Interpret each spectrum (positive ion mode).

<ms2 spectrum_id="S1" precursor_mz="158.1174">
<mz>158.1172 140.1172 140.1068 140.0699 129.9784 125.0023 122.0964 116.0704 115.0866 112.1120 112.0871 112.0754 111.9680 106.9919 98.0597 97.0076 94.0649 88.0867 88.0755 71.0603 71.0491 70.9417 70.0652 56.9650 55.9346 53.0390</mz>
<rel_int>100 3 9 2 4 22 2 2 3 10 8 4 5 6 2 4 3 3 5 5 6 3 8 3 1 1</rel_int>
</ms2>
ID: C8H16NO2+; most likely C8H15NO2 as [M+H]+. No structure assigned. tR 239 s.

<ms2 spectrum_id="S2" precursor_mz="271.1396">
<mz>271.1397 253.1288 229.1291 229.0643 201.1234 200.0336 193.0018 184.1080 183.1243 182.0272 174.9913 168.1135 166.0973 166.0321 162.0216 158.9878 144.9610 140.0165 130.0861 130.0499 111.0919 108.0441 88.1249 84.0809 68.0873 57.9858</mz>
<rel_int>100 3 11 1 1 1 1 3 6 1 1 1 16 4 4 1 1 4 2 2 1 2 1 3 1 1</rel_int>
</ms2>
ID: C11H19N4O4+; most likely C11H18N4O4 as [M+H]+. No structure assigned. Estimated probability 0.83. tR 245 s.
Peaks: m/z 84.0809 C5H10N+; m/z 108.0441 C6H6NO+; m/z 111.0919 C6H11N2+; m/z 130.0499 C5H8NO3+; m/z 130.0861 C6H12NO2+; m/z 166.0973 C8H12N3O+; m/z 168.1135 C8H14N3O+; m/z 183.1243 C8H15N4O+; m/z 184.1080 C8H14N3O2+; m/z 201.1234 C9H17N2O3+; m/z 229.1291 C9H17N4O3+; m/z 253.1288 C11H17N4O3+; m/z 271.1397 precursor

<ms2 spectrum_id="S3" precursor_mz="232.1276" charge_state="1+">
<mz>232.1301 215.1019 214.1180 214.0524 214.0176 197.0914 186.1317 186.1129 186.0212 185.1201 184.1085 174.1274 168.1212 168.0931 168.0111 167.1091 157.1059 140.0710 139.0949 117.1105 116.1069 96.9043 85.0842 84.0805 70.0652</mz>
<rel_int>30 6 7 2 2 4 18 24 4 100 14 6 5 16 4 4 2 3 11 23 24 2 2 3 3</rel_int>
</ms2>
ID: Tentative composition C9H18N3O4+. A better scan would help confirm this. Some main peaks are unassigned, so the spectrum may be mixed. tR 246 s.

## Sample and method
Organism: Homo sapiens
Treatment: smokers
Method: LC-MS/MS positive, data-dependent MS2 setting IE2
Material: urine
Title: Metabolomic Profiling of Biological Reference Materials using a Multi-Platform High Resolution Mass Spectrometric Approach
Keywords: Metabolomics, Biofluid
